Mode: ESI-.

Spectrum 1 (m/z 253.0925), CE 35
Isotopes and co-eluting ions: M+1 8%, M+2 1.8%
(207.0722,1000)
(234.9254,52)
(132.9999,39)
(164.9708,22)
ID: The ion is C9H17O8-. This scan alone may not settle the call. Much of the strong signal is not assigned to this ion. Eluted at 19.8 min.

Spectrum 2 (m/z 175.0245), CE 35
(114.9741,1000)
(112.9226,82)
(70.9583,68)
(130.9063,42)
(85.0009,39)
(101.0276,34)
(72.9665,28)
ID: Best ion formula, uncertain: C6H7O6-. This scan alone may not settle the call. Much of the strong signal is not assigned to this ion. Eluted at 18.9 min.

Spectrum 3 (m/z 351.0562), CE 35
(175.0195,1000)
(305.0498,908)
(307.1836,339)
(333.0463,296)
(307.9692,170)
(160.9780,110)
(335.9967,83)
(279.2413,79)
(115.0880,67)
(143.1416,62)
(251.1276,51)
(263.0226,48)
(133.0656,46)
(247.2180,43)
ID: Precursor loses H2O to 333.0463. Formula: undetermined. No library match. Eluted at 18.9 min.

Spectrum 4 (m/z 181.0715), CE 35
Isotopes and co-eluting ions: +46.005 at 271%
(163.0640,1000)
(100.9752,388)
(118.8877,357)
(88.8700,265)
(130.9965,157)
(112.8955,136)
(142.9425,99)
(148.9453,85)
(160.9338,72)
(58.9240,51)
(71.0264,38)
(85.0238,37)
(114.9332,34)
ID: Likely formula C6H14O6 ([M-H]-, ion C6H13O6-). Much of the strong signal is not assigned to this ion. Eluted at 19.0 min.

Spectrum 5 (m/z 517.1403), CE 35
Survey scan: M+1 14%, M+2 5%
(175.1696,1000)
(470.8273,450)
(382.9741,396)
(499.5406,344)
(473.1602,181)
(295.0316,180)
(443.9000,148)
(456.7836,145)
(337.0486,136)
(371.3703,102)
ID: Best ion formula, uncertain: C18H29O17-. This scan alone may not settle the call. Much of the strong signal is not assigned to this ion. Eluted at 18.5 min.

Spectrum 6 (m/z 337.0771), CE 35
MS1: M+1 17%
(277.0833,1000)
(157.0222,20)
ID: The ion is C12H17O11-. This scan alone may not settle the call. Much of the strong signal is not assigned to this ion. Eluted at 20.0 min.

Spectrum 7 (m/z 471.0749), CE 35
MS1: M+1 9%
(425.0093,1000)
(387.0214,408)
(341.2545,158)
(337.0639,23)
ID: Ranked ion formulas (unconfirmed): C14H19N2O16- (score 0.08, explains 74%). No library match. Eluted at 19.3 min.

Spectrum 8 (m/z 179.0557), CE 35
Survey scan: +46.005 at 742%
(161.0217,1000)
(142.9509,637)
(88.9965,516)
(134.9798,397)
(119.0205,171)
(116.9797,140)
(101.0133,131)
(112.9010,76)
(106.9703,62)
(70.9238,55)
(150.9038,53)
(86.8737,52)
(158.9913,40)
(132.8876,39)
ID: Best ion formula, uncertain: C6H11O6-. This scan alone may not settle the call. Much of the strong signal is not assigned to this ion. Eluted at 19.8 min.

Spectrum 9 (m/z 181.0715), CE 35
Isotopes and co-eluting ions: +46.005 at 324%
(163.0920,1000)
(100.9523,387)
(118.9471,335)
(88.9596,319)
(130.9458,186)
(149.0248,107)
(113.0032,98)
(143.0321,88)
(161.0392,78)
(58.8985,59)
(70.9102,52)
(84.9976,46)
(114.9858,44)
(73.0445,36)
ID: Best ion formula, uncertain: C6H13O6-. This scan alone may not settle the call. Much of the strong signal is not assigned to this ion. Eluted at 19.5 min.

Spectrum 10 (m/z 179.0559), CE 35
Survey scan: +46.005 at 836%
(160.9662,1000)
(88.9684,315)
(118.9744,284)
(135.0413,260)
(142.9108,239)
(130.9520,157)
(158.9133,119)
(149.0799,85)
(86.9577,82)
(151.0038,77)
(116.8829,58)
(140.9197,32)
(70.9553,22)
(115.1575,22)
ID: Best ion formula, uncertain: C6H11O6-. Much of the strong signal is not assigned to this ion. Eluted at 18.7 min.

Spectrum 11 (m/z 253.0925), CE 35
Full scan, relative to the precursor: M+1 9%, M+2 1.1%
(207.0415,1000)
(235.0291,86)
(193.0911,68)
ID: Best ion formula, uncertain: C9H17O8-. This scan alone may not settle the call. Much of the strong signal is not assigned to this ion. Eluted at 18.7 min.

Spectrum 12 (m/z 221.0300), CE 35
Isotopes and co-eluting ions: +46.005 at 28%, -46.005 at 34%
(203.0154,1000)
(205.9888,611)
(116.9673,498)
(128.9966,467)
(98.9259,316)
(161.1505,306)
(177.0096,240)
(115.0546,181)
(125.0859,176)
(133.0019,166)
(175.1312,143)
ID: Best ion formula, uncertain: C7H9O8-. Another ion of the same compound would help confirm this. Much of the strong signal is not assigned to this ion. Eluted at 20.0 min.

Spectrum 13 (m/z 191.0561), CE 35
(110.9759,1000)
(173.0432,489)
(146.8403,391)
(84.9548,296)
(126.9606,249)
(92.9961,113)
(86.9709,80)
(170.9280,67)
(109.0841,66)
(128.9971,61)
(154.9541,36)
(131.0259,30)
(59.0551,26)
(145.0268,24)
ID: Best ion formula, uncertain: C7H11O6-. Much of the strong signal is not assigned to this ion. The spectrum may be mixed. Eluted at 18.8 min.

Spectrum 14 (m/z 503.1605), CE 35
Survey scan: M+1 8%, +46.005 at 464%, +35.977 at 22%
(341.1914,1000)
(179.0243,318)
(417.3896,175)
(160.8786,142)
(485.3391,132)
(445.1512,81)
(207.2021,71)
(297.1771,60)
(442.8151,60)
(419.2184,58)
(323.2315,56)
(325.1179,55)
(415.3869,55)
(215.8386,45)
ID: Best ion formula, uncertain: C18H31O16-. Another ion of the same compound would help confirm this. Much of the strong signal is not assigned to this ion. Eluted at 19.5 min.

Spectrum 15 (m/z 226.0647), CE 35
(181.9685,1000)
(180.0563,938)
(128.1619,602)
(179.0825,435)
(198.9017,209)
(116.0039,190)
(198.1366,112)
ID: Best ion formula, uncertain: C7H13O8-. What was isolated is the M+1 isotope of that ion. Eluted at 18.7 min.

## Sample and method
Listed for the study as a whole: Petroselinum crispum, blank sample
MS platform: LTQ-FT (Thermo Fisher Scientific)
This injection: tissue: shoot; organism: Petroselinum crispum; cultivar: Paramount; treatment: cultivation shelf grown
Project: LC-MS analysis of parsley
